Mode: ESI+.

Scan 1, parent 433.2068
# TOP [> 50 %]
155.0701 / 212.8516
# HIGH [15–50 %]
173.0807 [C8H13O4+] / 217.1068 [C10H17O5+] / 433.2065 [C20H33O10+ precursor]
# MID [4–15 %]
83.0496 [C5H7O+] / 111.0443 [C6H7O2+] / 112.8960 / 114.8932 / 129.0546 [C6H9O3+] / 156.0736 / 196.8777 / 198.8757 / 214.8498 / 336.9483 / 389.1797 [C18H29O9+ (C2H4O lost)]
# LOW [≤ 4 %]
101.0600 / 122.9246 / 127.0753 / 169.0966 / 174.0839 / 174.8960 / 176.8936 / 218.1103 / 250.8075 / 261.1324 / 368.7293 / 390.1833
Interpretation: [M+H]+ of C20H32O10; a weak lead is 1,4,7,14,17,20-hexaoxacyclohexacosane-8,13,21,26-tetrone, O=C1CCCCC(=O)OCCOCCOC(=O)CCCCC(=O)OCCOCCO1 or something close to it. Likely class: Carboxylic acids and derivatives. Estimated probability 0.51. tR 0.3 min.
Ranked candidates for C20H32O10 [M+H]+: 1,4,7,14,17,20-hexaoxacyclohexacosane-8,13,21,26-tetrone, O=C1CCCCC(=O)OCCOCCOC(=O)CCCCC(=O)OCCOCCO1 (0.40); something else (0.60)

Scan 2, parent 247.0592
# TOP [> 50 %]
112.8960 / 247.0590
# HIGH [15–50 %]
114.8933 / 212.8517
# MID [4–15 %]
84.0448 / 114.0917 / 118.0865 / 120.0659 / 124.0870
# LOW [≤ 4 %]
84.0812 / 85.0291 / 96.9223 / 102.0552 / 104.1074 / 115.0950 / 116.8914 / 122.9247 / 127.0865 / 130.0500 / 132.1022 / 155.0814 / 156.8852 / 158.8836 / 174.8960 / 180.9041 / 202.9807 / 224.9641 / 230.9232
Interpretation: Fragments with one fitting formula: 124.0870 C6H10N3+, 120.0659 C4H10NO3+, 118.0865 C5H12NO2+, 114.0917 C6H12NO+, 84.0448 C4H6NO+. No confident formula. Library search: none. tR 0.3 min.

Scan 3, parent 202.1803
# TOP [> 50 %]
85.0289 [C4H5O2+] / 202.1800 [C11H24NO2+ precursor]
# HIGH [15–50 %]
102.0917 [C5H12NO+] / 179.9905
# MID [4–15 %]
116.0708 [C5H10NO2+ (C6H14 lost)] / 145.0495 / 156.9746 / 174.9851 / 180.9917 / 198.0012
# LOW [≤ 4 %]
84.0813 / 85.0652 [C5H9O+] / 88.0875 / 101.0170 / 103.0952 / 112.1126 / 114.0916 / 120.1020 / 123.1169 [C9H15+ (C2H9NO2 lost)] / 129.1387 / 144.1018 [C7H14NO2+ (C4H10 lost)] / 146.1174 / 156.8853 / 158.1285 / 159.0914 / 172.1076 / 175.9859 / 199.0023
Interpretation: Tentatively 4-Hydroxy-1-(2-hydroxyethyl)-2,2,6,6-tetramethylpiperidine, CC1(C)CC(O)CC(C)(C)N1CCO (C11H23NO2, [M+H]+). Estimated probability 0.67. tR 0.3 min.
Ranked candidates for C11H23NO2 [M+H]+: 4-Hydroxy-1-(2-hydroxyethyl)-2,2,6,6-tetramethylpiperidine, CC1(C)CC(O)CC(C)(C)N1CCO (0.67); something else (0.33)

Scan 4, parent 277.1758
# TOP [> 50 %]
104.1073 [C5H14NO+] / 174.1124 [C8H16NO3+] / 277.1755 [C12H25N2O5+ precursor]
# HIGH [15–50 %]
100.0761 [C5H10NO+] / 130.0863 [C6H12NO2+] / 180.9039
# MID [4–15 %]
84.0449 [C4H6NO+] / 105.1107 / 112.0760 [C6H10NO+] / 112.8959 / 114.0916 [C6H12NO+] / 114.8934 / 122.9246 / 124.9227 / 175.1160 / 201.9337 / 254.9512
# LOW [≤ 4 %]
84.0812 / 96.9221 / 102.0915 / 116.8912 / 130.0500 [C5H8NO3+] / 131.0896 / 148.0602 / 158.9218 / 203.9311 / 236.9411 / 245.0371
Interpretation: Likely formula C12H24N2O5 ([M+H]+, ion C12H25N2O5+). A better scan would help confirm this. Estimated probability 0.80. tR 0.3 min.
Ranked candidates for C12H24N2O5 [M+H]+: [O-][N+]1(CCOCC[N+]2([O-])CCOCC2)CCOCC1 (in silico) (0.12); 4-[2-(2-morpholin-4-yloxyethoxy)ethoxy]morpholine, C(CON1CCOCC1)OCCON1CCOCC1 (0.03); something else (0.85)

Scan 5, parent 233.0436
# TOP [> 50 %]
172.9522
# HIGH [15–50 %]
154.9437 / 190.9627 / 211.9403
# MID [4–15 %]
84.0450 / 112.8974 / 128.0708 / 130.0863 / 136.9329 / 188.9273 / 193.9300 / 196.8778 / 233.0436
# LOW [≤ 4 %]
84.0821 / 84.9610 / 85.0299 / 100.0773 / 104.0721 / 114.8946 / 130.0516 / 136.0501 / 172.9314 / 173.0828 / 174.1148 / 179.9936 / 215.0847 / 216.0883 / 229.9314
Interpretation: Reads as inorganic or metal-containing ion. Estimated probability 0.80. tR 0.4 min.

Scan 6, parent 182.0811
# TOP [> 50 %]
136.0756 [C8H10NO+ tyrosine immonium]
# HIGH [15–50 %]
113.9638 / 119.0492 [C8H7O+ (CH5NO2 lost)] / 123.0441 [C7H7O2+ (C2H5NO lost)] / 147.0439 [C9H7O2+ (H2O + NH3 lost)] / 159.0130 / 165.0544 [C9H9O3+ (NH3 lost)]
# MID [4–15 %]
86.0969 / 91.0546 [C7H7+ benzyl/tropylium] / 124.9999 / 130.9818 / 131.9742 / 137.0791 / 144.9973 / 156.9745 / 159.9690 / 166.0577 / 172.9520 / 174.9850 / 176.9449
# LOW [≤ 4 %]
95.0495 / 116.9663 / 120.0526 / 124.0474 / 141.9584 / 158.9720 / 160.0135 / 182.0795
Interpretation: [M+H]+ of C9H11NO3, probably Tyrosine, NC(Cc1ccc(O)cc1)C(=O)O. Estimated probability 0.84. tR 0.4 min.
Ranked candidates for C9H11NO3 [M+H]+: Tyrosine, NC(Cc1ccc(O)cc1)C(=O)O (0.84); something else (0.16)

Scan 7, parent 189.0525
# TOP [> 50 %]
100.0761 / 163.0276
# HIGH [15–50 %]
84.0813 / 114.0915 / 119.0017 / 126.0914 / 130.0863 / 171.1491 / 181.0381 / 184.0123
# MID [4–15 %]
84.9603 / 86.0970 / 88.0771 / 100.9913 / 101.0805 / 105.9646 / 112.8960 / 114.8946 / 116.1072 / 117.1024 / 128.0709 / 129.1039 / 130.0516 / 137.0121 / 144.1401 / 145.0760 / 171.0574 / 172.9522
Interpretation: Fragments with one fitting formula: 100.0761 C5H10NO+, 84.0813 C5H10N+. Possible markers: 84.0813 (lysine or pipecolate immonium). No confident formula. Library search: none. tR 0.4 min.

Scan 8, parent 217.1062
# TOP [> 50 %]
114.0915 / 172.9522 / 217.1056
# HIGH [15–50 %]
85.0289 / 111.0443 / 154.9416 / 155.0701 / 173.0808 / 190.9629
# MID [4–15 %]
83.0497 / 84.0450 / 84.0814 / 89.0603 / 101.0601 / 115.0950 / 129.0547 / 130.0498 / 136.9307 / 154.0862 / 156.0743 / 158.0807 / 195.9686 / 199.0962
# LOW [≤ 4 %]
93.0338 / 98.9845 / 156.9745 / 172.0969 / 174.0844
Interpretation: Fragments with one fitting formula: 101.0601 C5H9O2+, 85.0289 C4H5O2+, 84.0814 C5H10N+, 83.0497 C5H7O+. No confident formula. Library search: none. tR 0.4 min.

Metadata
Organism or sample type: Homo sapiens
Mass spectrometer: Q Exactive
Study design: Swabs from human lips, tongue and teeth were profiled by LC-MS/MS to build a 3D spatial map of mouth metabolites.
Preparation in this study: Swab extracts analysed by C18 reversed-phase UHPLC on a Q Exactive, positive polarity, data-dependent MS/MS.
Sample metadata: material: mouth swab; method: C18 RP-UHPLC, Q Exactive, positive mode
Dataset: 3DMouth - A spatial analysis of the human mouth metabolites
Keywords: Human, Swab, Mouth, Teeth
